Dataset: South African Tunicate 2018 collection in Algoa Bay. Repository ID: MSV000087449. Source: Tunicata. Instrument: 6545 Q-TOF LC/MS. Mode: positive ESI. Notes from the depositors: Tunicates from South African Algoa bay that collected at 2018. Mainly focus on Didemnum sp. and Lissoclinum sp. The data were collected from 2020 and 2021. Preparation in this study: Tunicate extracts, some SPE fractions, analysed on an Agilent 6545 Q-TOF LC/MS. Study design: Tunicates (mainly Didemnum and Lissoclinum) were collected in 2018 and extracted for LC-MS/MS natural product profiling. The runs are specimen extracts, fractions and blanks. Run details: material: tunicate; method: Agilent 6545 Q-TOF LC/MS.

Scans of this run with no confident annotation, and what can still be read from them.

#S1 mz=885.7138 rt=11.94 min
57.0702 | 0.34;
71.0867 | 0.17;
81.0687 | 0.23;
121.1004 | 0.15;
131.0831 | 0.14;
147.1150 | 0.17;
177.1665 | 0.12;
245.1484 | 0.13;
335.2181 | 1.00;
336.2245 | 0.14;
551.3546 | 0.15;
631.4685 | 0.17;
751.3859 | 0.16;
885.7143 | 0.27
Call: Fragments with one fitting formula: 121.1004 C9H13+, 57.0702 C4H9+.

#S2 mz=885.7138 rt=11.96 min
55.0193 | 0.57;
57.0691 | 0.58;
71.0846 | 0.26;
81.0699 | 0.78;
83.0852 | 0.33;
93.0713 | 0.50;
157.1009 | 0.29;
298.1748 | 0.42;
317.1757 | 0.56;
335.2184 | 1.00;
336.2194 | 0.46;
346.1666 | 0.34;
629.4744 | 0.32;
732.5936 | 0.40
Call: Fragments with one fitting formula: 83.0852 C6H11+, 81.0699 C6H9+, 57.0691 C4H9+.

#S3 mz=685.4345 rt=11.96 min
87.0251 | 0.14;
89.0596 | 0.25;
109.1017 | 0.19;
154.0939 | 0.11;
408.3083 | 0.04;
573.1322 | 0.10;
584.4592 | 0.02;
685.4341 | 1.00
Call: Ion formula C42H63NaO4P+; adduct and structure open. This ion alone may not settle the call.

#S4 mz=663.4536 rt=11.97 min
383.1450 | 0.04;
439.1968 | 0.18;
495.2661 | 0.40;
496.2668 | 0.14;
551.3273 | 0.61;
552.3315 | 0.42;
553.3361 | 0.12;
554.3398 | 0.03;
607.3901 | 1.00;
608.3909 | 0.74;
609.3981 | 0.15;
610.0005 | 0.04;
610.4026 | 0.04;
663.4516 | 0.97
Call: C42H64O4P+; most likely C42H63O4P as [M+H]+. No structure assigned. This scan alone may not settle the call. Estimated probability 0.74.

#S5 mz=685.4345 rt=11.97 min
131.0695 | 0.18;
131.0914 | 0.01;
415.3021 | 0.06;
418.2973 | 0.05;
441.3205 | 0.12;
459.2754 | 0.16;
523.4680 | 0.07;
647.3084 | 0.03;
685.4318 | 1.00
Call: Ion formula C42H63NaO4P+; adduct and structure open. This ion alone may not settle the call.

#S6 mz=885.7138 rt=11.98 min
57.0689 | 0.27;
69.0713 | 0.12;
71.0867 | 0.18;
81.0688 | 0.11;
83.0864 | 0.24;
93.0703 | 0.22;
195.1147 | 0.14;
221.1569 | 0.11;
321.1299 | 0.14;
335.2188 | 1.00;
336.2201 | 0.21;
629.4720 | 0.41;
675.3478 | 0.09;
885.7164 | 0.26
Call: Fragments with one fitting formula: 93.0703 C7H9+, 83.0864 C6H11+.

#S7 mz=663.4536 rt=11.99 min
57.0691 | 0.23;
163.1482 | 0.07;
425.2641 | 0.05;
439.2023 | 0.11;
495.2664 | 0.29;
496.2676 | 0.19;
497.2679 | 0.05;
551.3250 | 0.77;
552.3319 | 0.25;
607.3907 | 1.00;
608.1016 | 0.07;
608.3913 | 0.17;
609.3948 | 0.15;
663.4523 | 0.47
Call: [M+H]+ of C42H63O4P, probably Tris(2,4-di-tert-butylphenyl)phosphate, CC(C)(C)c1ccc(OP(=O)(Oc2ccc(C(C)(C)C)cc2C(C)(C)C)Oc2ccc(C(C)(C)C)cc2C(C)(C)C)c(C(C)(C)C)c1. Class: Organic phosphoric acids and derivatives. Estimated probability 0.79.
Ranked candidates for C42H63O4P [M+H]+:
  Tris(2,4-di-tert-butylphenyl)phosphate, CC(C)(C)c1ccc(OP(=O)(Oc2ccc(C(C)(C)C)cc2C(C)(C)C)Oc2ccc(C(C)(C)C)cc2C(C)(C)C)c(C(C)(C)C)c1, p=79%
  none of these, p=21%

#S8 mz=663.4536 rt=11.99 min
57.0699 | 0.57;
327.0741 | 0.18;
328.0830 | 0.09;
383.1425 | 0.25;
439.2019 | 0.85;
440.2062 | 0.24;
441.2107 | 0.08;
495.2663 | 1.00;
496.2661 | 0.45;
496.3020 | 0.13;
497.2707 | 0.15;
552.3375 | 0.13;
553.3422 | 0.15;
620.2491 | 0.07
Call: Tentatively Tris(2,4-di-tert-butylphenyl)phosphate, CC(C)(C)c1ccc(OP(=O)(Oc2ccc(C(C)(C)C)cc2C(C)(C)C)Oc2ccc(C(C)(C)C)cc2C(C)(C)C)c(C(C)(C)C)c1 (C42H63O4P, [M+H]+). Class: Organic phosphoric acids and derivatives. Estimated probability 0.56.
Ranked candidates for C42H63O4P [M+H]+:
  Tris(2,4-di-tert-butylphenyl)phosphate, CC(C)(C)c1ccc(OP(=O)(Oc2ccc(C(C)(C)C)cc2C(C)(C)C)Oc2ccc(C(C)(C)C)cc2C(C)(C)C)c(C(C)(C)C)c1, p=56%
  none of these, p=44%

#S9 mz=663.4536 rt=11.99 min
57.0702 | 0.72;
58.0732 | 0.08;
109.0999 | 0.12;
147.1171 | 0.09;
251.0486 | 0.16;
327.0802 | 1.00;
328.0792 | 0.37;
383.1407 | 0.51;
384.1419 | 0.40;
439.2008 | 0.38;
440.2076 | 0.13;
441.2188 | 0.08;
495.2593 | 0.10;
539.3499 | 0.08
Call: C42H64O4P+; most likely C42H63O4P as [M+H]+. No structure assigned.

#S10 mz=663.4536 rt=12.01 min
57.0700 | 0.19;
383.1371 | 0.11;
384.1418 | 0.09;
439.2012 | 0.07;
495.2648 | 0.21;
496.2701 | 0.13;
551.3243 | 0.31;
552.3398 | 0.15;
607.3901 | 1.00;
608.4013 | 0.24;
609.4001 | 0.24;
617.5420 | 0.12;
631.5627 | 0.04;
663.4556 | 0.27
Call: C42H64O4P+; most likely C42H63O4P as [M+H]+. No structure assigned. This scan alone may not settle the call. Estimated probability 0.74.

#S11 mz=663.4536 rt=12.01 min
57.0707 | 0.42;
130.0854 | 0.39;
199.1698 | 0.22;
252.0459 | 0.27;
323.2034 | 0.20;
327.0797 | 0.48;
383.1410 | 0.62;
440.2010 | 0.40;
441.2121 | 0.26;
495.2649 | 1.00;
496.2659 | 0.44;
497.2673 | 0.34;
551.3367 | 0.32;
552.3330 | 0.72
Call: Likely Tris(2,4-di-tert-butylphenyl)phosphate, CC(C)(C)c1ccc(OP(=O)(Oc2ccc(C(C)(C)C)cc2C(C)(C)C)Oc2ccc(C(C)(C)C)cc2C(C)(C)C)c(C(C)(C)C)c1 or a close isomer (C42H63O4P, [M+H]+).

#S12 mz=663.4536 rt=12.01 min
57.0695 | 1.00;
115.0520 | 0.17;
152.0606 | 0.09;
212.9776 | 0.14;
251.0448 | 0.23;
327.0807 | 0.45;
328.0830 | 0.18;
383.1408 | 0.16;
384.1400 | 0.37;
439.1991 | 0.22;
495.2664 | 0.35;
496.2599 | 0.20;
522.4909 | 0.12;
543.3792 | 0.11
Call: Ion formula C42H64O4P+; adduct and structure open. This scan alone may not settle the call.

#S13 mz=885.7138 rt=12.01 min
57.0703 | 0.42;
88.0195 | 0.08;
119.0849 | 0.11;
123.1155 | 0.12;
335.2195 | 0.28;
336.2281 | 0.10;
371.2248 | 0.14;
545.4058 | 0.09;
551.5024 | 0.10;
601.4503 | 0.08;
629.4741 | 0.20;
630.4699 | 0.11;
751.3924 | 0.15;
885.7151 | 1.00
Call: Fragments with one fitting formula: 119.0849 C9H11+, 57.0703 C4H9+.

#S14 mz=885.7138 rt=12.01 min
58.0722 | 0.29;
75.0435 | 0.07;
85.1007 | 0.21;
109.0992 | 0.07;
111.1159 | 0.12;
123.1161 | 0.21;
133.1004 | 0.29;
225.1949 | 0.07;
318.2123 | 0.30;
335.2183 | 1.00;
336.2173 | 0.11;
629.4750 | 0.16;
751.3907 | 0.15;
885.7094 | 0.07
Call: Fragments with one fitting formula: 133.1004 C10H13+, 123.1161 C9H15+, 85.1007 C6H13+.

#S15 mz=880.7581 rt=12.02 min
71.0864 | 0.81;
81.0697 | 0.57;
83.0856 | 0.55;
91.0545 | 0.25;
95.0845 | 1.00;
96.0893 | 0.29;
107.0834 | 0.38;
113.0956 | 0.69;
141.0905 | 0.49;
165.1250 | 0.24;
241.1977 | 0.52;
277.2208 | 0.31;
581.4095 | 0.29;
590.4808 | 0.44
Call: Fragments with one fitting formula: 91.0545 C7H7+, 83.0856 C6H11+, 81.0697 C6H9+. Often a marker: 91.0545 (benzyl or tropylium); isomers are possible.

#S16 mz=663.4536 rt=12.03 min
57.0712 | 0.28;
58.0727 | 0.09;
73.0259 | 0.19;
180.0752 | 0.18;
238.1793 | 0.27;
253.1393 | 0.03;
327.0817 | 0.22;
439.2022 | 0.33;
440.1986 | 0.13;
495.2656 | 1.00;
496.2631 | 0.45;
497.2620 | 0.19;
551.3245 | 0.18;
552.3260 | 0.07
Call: Ion formula C42H64O4P+; adduct and structure open.

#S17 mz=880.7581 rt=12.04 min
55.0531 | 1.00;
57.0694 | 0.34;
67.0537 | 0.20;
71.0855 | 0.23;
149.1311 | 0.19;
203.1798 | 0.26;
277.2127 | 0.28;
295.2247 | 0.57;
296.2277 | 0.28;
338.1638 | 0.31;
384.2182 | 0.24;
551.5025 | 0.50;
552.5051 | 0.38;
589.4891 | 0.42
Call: Fragments with one fitting formula: 71.0855 C5H11+, 67.0537 C5H7+, 57.0694 C4H9+.

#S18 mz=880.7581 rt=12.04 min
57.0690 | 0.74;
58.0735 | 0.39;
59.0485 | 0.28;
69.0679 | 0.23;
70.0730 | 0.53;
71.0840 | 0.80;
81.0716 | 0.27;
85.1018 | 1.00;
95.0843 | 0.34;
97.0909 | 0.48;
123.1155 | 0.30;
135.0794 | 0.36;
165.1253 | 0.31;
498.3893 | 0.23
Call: Best ion formula, uncertain: C53H102NO8+. The call may need more than this one scan.

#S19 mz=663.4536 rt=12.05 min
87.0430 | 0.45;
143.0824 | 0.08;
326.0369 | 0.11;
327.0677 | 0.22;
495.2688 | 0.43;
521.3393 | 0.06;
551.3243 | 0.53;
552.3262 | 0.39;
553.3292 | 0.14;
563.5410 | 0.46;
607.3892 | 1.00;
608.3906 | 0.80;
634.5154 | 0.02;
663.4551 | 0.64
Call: Tentatively Tris(2,4-di-tert-butylphenyl)phosphate, CC(C)(C)c1ccc(OP(=O)(Oc2ccc(C(C)(C)C)cc2C(C)(C)C)Oc2ccc(C(C)(C)C)cc2C(C)(C)C)c(C(C)(C)C)c1 (C42H63O4P, [M+H]+).

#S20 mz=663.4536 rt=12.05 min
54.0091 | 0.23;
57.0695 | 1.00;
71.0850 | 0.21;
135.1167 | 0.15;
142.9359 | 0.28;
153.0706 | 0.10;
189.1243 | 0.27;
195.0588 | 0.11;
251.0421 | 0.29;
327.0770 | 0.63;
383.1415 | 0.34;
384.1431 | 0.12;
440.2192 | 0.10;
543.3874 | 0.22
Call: Best ion formula, uncertain: C42H64O4P+. Estimated probability 0.87.
Ranked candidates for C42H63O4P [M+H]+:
  Tris(2,4-di-tert-butylphenyl)phosphate, CC(C)(C)c1ccc(OP(=O)(Oc2ccc(C(C)(C)C)cc2C(C)(C)C)Oc2ccc(C(C)(C)C)cc2C(C)(C)C)c(C(C)(C)C)c1, p=17%
  tris[2-(2,4,4-trimethylpentan-2-yl)phenyl] phosphate, CC(C)(C)CC(C)(C)c1ccccc1OP(=O)(Oc1ccccc1C(C)(C)CC(C)(C)C)Oc1ccccc1C(C)(C)CC(C)(C)C, p=13%
  tris(2,6-ditert-butylphenyl) phosphate, CC(C)(C)c1cccc(C(C)(C)C)c1OP(=O)(Oc1c(C(C)(C)C)cccc1C(C)(C)C)Oc1c(C(C)(C)C)cccc1C(C)(C)C, p=3%
  none of these, p=67%

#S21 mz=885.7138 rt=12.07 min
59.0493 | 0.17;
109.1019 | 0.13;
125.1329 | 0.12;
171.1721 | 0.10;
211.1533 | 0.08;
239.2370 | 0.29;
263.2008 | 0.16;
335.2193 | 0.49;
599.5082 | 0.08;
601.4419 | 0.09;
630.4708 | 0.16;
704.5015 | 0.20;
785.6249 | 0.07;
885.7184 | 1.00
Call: Fragments with one fitting formula: 125.1329 C9H17+, 109.1019 C8H13+, 59.0493 C3H7O+.

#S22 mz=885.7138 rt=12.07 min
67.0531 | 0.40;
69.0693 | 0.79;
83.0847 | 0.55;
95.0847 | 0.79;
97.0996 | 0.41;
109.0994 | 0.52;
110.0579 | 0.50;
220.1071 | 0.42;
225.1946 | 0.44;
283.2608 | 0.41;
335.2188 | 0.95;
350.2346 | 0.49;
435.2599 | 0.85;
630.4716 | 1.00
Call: Fragments with one fitting formula: 95.0847 C7H11+, 83.0847 C6H11+, 69.0693 C5H9+.

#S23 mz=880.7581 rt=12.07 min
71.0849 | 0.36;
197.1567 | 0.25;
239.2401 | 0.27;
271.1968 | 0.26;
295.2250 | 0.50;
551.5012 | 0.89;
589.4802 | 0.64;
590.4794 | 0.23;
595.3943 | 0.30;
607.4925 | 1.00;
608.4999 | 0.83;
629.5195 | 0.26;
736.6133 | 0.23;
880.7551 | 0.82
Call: Fragments with one fitting formula: 71.0849 C5H11+.

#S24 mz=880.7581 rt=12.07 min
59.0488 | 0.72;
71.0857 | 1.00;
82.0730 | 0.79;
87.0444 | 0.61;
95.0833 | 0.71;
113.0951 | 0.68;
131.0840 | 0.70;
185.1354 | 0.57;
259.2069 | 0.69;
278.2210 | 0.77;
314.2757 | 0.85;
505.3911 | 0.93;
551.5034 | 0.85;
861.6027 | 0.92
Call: Fragments with one fitting formula: 87.0444 C4H7O2+, 71.0857 C5H11+, 59.0488 C3H7O+.

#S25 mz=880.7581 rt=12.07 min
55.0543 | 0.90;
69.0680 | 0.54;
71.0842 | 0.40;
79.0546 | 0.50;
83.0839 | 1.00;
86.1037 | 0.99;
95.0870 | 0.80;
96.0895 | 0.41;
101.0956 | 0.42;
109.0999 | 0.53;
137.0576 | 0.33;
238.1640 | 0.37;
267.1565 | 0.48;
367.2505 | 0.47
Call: Fragments with one fitting formula: 79.0546 C6H7+, 55.0543 C4H7+.

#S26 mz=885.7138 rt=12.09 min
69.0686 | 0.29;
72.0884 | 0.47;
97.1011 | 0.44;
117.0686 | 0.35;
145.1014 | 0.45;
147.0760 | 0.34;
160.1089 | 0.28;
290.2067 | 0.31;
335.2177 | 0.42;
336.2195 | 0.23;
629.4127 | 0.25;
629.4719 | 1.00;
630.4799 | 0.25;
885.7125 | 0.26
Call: Fragments with one fitting formula: 147.0760 C5H11N2O3+, 145.1014 C11H13+, 97.1011 C7H13+.

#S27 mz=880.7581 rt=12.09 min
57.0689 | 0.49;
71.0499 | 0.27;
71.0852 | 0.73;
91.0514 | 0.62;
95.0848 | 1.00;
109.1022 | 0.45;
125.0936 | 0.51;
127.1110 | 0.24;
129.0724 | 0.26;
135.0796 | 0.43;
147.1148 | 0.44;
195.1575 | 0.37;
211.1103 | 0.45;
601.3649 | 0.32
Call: Fragments with one fitting formula: 95.0848 C7H11+, 71.0852 C5H11+, 71.0499 C4H7O+.

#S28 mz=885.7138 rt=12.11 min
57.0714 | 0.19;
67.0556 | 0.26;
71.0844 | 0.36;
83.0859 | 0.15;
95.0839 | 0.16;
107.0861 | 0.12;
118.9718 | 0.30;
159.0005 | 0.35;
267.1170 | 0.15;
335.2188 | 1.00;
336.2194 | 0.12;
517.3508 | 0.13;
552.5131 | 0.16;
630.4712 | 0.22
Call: Fragments with one fitting formula: 107.0861 C8H11+, 83.0859 C6H11+.

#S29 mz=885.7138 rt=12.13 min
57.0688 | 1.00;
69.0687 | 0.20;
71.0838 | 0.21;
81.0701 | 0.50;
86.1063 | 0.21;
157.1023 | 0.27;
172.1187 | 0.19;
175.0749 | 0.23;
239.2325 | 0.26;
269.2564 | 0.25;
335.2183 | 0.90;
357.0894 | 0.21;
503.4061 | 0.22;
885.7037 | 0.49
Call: Fragments with one fitting formula: 172.1187 C6H14N5O+, 81.0701 C6H9+.
